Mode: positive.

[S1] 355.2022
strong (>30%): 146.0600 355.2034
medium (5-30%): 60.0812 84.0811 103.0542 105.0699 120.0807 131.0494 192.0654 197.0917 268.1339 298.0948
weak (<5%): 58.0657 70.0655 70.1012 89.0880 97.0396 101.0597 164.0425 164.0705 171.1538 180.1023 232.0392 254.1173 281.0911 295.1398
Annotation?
Ion C21H27N2O3+, likely [M]+ of C21H27N2O3; structure open. Class: Carboxylic acids and derivatives. RT 183 s.
Structure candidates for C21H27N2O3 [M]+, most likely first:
- 0.22 C[N+](C)(C)C(Cc1ccccc1)C(=O)NC(Cc1ccccc1)C(=O)O (in silico)
- 0.78 none of these
Peak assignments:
- 355.2034 = precursor
- 268.1339 = C17H18NO2+
- 254.1173 = C16H16NO2+
- 197.0917 = C9H13N2O3+
- 192.0654 = C10H10NO3+
- 180.1023 = C10H14NO2+
- 164.0705 = C9H10NO2+
- 146.0600 = C9H8NO+
- 131.0494 = C9H7O+
- 120.0807 = C8H10N+
- 105.0699 = C8H9+
- 103.0542 = C8H7+
- 101.0597 = C5H9O2+
- 97.0396 = C4H5N2O+
- 84.0811 = C5H10N+
- 70.0655 = C4H8N+
- 60.0812 = C3H10N+
- 58.0657 = C3H8N+

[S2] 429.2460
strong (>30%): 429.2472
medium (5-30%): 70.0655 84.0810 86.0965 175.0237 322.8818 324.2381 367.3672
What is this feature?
Best ion formula, uncertain: C18H33N6O6+. The call may need more than this one scan. RT 192 s.
Peak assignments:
- 429.2472 = precursor
- 324.2381 = C16H30N5O2+
- 175.0237 = C6H7O6+
- 86.0965 = C5H12N+
- 84.0810 = C5H10N+
- 70.0655 = C4H8N+

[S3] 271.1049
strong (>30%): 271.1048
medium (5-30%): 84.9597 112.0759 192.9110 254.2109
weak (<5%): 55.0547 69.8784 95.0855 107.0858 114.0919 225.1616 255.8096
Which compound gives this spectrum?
Ion C13H16N2NaO3+, likely [M+Na]+ of C13H16N2O3; structure open. This ion alone may not settle the call. RT 195 s.
Peak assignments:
- 271.1048 = precursor
- 114.0919 = C6H12NO+
- 112.0759 = C6H10NO+
- 107.0858 = C8H11+
- 95.0855 = C7H11+
- 55.0547 = C4H7+

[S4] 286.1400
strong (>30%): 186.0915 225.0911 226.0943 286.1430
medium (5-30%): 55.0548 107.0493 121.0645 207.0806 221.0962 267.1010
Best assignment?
Low-mass fragments fit 107.0493 C7H7O+, 55.0548 C4H7+. RT 197 s.

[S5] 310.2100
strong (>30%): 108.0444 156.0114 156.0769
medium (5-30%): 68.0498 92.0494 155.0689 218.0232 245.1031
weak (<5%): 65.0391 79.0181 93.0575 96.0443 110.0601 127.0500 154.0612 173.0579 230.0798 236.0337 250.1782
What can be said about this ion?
Low-mass fragments fit 92.0494 C6H6N+, 68.0498 C4H6N+. RT 221 s.

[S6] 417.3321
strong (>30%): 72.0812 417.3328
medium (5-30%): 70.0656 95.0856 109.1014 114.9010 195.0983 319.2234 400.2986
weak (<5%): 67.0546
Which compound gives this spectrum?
Tentative formulas, best first: C22H45N2O5+ (82% of fragment height). The first would be C22H44N2O5 as [M+H]+. Assuming C22H45N2O5+: fragments: 319.2234 C15H31N2O5+, 195.0983 C6H15N2O5+, 109.1014 C8H13+, 95.0856 C7H11+, 72.0812 C4H10N+, 70.0656 C4H8N+, 67.0546 C5H7+. RT 229 s.

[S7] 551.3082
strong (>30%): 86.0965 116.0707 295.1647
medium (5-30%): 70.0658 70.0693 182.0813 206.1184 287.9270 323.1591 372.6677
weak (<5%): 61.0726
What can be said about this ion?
Low-mass fragments fit 116.0707 C5H10NO2+, 86.0965 C5H12N+, 70.0658 C4H8N+. Commonly read as 86.0965 (leucine or isoleucine immonium), though other structures fit. RT 241 s.

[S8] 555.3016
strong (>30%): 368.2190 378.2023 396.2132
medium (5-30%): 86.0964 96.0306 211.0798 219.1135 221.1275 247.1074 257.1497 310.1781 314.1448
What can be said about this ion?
Low-mass fragments fit 86.0964 C5H12N+. Tentative formulas, best first: C26H43N4O9+ (95% of fragment height). RT 250 s.

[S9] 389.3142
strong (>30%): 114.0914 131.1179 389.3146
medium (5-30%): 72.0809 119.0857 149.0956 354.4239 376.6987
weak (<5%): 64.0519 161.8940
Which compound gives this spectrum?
Low-mass fragments fit 119.0857 C9H11+, 114.0914 C6H12NO+, 72.0809 C4H10N+. Tentative formulas, best first: C24H41N2O2+ (67% of fragment height). RT 335 s.

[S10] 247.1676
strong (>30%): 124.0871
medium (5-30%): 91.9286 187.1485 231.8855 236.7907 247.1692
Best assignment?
Best ion formula, uncertain: C16H23O2+. This scan alone may not settle the call. RT 344 s.

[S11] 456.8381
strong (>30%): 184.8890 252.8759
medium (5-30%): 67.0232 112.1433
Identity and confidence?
Reads as inorganic or metal-containing ion. RT 488 s.

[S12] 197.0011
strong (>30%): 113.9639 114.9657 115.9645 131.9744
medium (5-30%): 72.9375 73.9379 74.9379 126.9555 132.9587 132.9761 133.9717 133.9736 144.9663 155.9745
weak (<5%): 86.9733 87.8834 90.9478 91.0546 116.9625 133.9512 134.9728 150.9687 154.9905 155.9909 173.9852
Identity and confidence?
Reads as inorganic or metal-containing ion. RT 732 s.

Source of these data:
Source: Rattus norvegicus
Instrument: Q Exactive
Preparation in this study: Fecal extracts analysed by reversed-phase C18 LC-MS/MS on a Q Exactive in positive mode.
Material: feces
Treatment: control diet
Study: ONR Primary - Rat - fecal
Keywords: ONR, Stool, metabolomics, sleep, GNPS
MassIVE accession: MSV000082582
